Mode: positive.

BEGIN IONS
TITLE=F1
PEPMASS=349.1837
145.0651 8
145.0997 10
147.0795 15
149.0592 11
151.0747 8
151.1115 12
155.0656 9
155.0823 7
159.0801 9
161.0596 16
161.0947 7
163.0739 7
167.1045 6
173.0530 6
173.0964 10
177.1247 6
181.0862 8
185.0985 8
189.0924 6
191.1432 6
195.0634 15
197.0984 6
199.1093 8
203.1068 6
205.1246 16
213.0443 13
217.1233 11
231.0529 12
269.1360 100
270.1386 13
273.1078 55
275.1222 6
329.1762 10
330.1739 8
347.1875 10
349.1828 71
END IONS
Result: Mass differences fit HF to 329.1762. By mass alone: 151.1115 C10H15O+. No formula scored well. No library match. RT 17 s.

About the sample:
Instrument: maXis
Method: LC-MS/MS, maXis Q-ToF, positive mode
Material: synthetic acyl ester mixture with fatty acid C20:4
Run type: standard
Title: Synthetic mixtures of acyl esters
